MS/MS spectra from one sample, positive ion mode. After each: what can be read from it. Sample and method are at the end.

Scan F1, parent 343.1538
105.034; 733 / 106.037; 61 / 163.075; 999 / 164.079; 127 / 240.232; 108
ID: [M+H]+ of C20H22O5; best candidate, uncertain: Di(propylene glycol) dibenzoate, CC(COCC(C)OC(=O)c1ccccc1)OC(=O)c1ccccc1. Likely class: Benzene and substituted derivatives. Retention 5.3 min.
Peaks:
105.034 = C7H5O+
163.075 = C10H11O2+
Ranked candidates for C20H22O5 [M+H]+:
Di(propylene glycol) dibenzoate, CC(COCC(C)OC(=O)c1ccccc1)OC(=O)c1ccccc1, p=0.61
2-(2-benzoyloxypropoxy)propyl benzoate, CC(COC(=O)c1ccccc1)OCC(C)OC(=O)c1ccccc1, p=0.11
3-(3-benzoyloxypropoxy)propyl benzoate, O=C(OCCCOCCCOC(=O)c1ccccc1)c1ccccc1, p=0.10
2-(1-benzoyloxypropan-2-yloxy)propyl benzoate, CC(COC(=O)c1ccccc1)OC(C)COC(=O)c1ccccc1, p=0.09
something else, p=0.09

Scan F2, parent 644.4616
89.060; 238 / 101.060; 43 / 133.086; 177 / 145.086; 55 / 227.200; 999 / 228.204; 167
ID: Fragments with one fitting formula: 145.086 C7H13O3+, 133.086 C6H13O3+, 89.060 C4H9O2+. No formula scored well. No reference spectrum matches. Retention 5.2 min.

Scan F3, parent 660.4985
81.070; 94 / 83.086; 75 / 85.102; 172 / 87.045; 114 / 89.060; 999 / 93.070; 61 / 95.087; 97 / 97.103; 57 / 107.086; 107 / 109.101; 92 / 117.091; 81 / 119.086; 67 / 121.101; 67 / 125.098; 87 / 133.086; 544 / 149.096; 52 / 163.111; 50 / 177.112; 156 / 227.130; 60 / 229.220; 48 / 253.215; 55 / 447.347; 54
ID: Fragments with one fitting formula: 149.096 C10H13O+, 133.086 C6H13O3+, 121.101 C9H13+, 119.086 C9H11+, 117.091 C6H13O2+, 109.101 C8H13+, 107.086 C8H11+, 93.070 C7H9+, 89.060 C4H9O2+, 87.045 C4H7O2+, 85.102 C6H13+, 83.086 C6H11+, 81.070 C6H9+. No formula scored well. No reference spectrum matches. Retention 5.2 min.

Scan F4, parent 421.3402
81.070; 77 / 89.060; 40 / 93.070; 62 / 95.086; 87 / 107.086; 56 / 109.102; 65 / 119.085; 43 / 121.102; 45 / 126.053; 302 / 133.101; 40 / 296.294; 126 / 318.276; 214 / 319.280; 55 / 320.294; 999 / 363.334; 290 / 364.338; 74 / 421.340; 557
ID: Ion formula probably C23H46N2NaO3+. Another ion of the same compound would help confirm this. Retention 5.2 min.
Peaks:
81.070 = C6H9+
93.070 = C7H9+
95.086 = C7H11+
107.086 = C8H11+
109.102 = C8H13+
119.085 = C9H11+
121.102 = C9H13+
126.053 = C4H9NNaO2+
133.101 = C10H13+
296.294 = C19H38NO+
318.276 = C19H37NNaO+
320.294 = C21H38NO+
363.334 = C21H44N2NaO+ (loss of C2H2O2)
421.340 = precursor

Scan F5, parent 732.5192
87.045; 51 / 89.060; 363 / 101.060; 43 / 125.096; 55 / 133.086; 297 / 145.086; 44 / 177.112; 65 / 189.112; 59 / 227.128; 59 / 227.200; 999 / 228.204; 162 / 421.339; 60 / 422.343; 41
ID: Ion formula probably C36H75O14+. What was isolated is the M+1 isotope of that ion. Retention 5.2 min.

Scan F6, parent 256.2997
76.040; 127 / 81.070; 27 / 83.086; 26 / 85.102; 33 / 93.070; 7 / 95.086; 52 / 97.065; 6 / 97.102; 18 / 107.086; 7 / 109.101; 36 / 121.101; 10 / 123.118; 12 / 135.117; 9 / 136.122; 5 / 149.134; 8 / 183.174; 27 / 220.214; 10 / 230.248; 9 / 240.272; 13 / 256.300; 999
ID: Composition C17H38N+; not identified further. Retention 5.3 min.

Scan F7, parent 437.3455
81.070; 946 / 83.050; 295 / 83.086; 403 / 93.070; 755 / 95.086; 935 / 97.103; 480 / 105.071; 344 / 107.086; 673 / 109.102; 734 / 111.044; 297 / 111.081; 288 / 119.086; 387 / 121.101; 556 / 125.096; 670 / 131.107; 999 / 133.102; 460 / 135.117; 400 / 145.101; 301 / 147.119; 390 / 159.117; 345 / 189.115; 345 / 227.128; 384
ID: Ion formula probably C23H49O7+. This scan alone may not settle the call. Retention 5.2 min.
Peaks:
81.070 = C6H9+
83.050 = C5H7O+
83.086 = C6H11+
93.070 = C7H9+
95.086 = C7H11+
107.086 = C8H11+
109.102 = C8H13+
111.044 = C6H7O2+
111.081 = C7H11O+
119.086 = C9H11+
121.101 = C9H13+
125.096 = C8H13O+
131.107 = C7H15O2+
133.102 = C10H13+
135.117 = C10H15+
145.101 = C11H13+
159.117 = C12H15+
227.128 = C12H19O4+
Ranked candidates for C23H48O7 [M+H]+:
CCCCCCCCCCCOCCOCCOCCOCCOCCOCCO, p=0.32
something else, p=0.68

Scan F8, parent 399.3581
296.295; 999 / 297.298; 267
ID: [M+H]+ of C23H46N2O3; probably pendecamaine, CCCCCCCCCCCCCCCC(=O)NCCC[N+](C)(C)CC(=O)[O-] or a near isomer. Likely class: Carboxylic acids and derivatives. Retention 5.3 min.
Peaks:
296.295 = C19H38NO+
Ranked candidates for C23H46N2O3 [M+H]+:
pendecamaine, CCCCCCCCCCCCCCCC(=O)NCCC[N+](C)(C)CC(=O)[O-], p=0.80
something else, p=0.20

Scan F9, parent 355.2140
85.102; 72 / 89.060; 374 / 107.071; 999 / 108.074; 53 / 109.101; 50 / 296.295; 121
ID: Tentatively 2-(2-dodecoxyethoxy)ethyl hydrogen sulfate, CCCCCCCCCCCCOCCOCCOS(=O)(=O)O or a related isomer (C16H34O6S, [M+H]+). Retention 5.3 min.
Peaks:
85.102 = C6H13+
89.060 = C4H9O2+
107.071 = C4H11O3+
109.101 = C8H13+
Ranked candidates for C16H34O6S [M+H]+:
2-(2-dodecoxyethoxy)ethyl hydrogen sulfate, CCCCCCCCCCCCOCCOCCOS(=O)(=O)O, p=0.55
something else, p=0.45

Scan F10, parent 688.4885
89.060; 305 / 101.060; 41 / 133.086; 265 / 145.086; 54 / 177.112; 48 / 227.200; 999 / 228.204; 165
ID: Fragments with one fitting formula: 145.086 C7H13O3+, 133.086 C6H13O3+, 89.060 C4H9O2+. Formula candidates: C37H71NO8P+ 0.15. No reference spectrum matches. Retention 5.2 min.

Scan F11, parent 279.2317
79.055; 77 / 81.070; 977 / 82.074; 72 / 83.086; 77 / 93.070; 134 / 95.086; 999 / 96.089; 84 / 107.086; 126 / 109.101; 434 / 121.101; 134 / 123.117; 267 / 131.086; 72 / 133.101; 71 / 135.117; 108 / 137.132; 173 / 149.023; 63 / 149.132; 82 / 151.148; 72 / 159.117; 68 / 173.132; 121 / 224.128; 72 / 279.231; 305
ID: Probably FA 18:3, C18H30O2, as [M+H]+. Retention 5.2 min.
Peaks:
79.055 = C6H7+
81.070 = C6H9+
83.086 = C6H11+
93.070 = C7H9+
95.086 = C7H11+
107.086 = C8H11+
109.101 = C8H13+
121.101 = C9H13+
123.117 = C9H15+
131.086 = C10H11+
133.101 = C10H13+
135.117 = C10H15+
137.132 = C10H17+
149.132 = C11H17+
151.148 = C11H19+
279.231 = precursor

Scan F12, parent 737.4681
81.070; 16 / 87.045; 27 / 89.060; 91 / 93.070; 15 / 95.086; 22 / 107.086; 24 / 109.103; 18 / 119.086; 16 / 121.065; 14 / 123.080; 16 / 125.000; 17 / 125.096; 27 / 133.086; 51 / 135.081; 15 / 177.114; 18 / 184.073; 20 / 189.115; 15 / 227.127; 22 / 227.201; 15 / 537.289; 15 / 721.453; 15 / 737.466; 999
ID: Likely formula C35H70O14 ([M+Na]+, ion C35H70NaO14+). Another ion of the same compound would help confirm this. Retention 5.2 min.
Peaks:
81.070 = C6H9+
87.045 = C4H7O2+
89.060 = C4H9O2+
93.070 = C7H9+
95.086 = C7H11+
107.086 = C8H11+
119.086 = C9H11+
121.065 = C8H9O+
123.080 = C8H11O+
125.096 = C8H13O+
133.086 = C6H13O3+
135.081 = C9H11O+
184.073 = C9H12O4+•
227.127 = C12H19O4+
227.201 = C14H27O2+
537.289 = C23H46NaO12+
737.466 = precursor

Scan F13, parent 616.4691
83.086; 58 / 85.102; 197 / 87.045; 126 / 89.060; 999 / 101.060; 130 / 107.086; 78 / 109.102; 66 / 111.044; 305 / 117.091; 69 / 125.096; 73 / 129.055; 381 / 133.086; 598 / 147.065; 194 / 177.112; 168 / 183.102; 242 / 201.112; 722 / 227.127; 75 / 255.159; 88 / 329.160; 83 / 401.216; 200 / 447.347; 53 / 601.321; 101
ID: Fragments with one fitting formula: 133.086 C6H13O3+, 129.055 C6H9O3+, 125.096 C8H13O+, 117.091 C6H13O2+, 111.044 C6H7O2+, 109.102 C8H13+, 107.086 C8H11+, 101.060 C5H9O2+, 89.060 C4H9O2+, 87.045 C4H7O2+, 85.102 C6H13+, 83.086 C6H11+. No formula scored well. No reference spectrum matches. Retention 5.2 min.

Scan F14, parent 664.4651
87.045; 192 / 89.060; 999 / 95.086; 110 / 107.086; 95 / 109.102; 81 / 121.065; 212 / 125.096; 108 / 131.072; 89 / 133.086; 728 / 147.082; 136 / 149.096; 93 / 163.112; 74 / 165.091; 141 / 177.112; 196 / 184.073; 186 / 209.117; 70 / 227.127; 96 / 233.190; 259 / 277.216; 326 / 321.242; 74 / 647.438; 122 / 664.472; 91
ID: Likely formula C34H62O11 ([M+NH4]+, ion C34H66NO11+). Retention 5.3 min.
Peaks:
87.045 = C4H7O2+
89.060 = C4H9O2+
95.086 = C7H11+
107.086 = C8H11+
109.102 = C8H13+
121.065 = C8H9O+
125.096 = C8H13O+
133.086 = C6H13O3+
149.096 = C10H13O+
163.112 = C11H15O+
165.091 = C10H13O2+
177.112 = C8H17O4+
184.073 = C9H12O4+•
209.117 = C12H17O3+
227.127 = C12H19O4+
233.190 = C16H25O+
277.216 = C18H29O2+
321.242 = C20H33O3+
647.438 = C34H63O11+ (loss of NH3)
664.472 = precursor
Ranked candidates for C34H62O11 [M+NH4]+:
Oxtoxynol-10, CC(C)(C)CC(C)(C)c1ccc(OCCOCCOCCOCCOCCOCCOCCOCCOCCOCCO)cc1, p=0.28
CCCCCCCCc1ccc(OCCOCCOCCOCCOCCOCCOCCOCCOCCOCCO)cc1, p=0.10
something else, p=0.62

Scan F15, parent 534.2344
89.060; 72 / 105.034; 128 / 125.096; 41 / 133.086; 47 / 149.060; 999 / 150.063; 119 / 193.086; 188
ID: Ion formula probably C27H36NO10+. Retention 5.2 min.
Peaks:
89.060 = C4H9O2+
105.034 = C7H5O+
125.096 = C8H13O+
133.086 = C6H13O3+
149.060 = C9H9O2+
193.086 = C11H13O3+
Ranked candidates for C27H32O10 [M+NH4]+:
O=C(CCCC(=O)OCCOCCOC(=O)c1ccccc1)OCCOCCOC(=O)c1ccccc1 (in silico), p=0.14
something else, p=0.86

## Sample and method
Listed for the study as a whole: Homo sapiens, environmental samples
MS platform: Orbitrap (Q-Exactive)
Preparation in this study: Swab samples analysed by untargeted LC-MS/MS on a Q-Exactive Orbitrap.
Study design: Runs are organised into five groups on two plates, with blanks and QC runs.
Material: swab
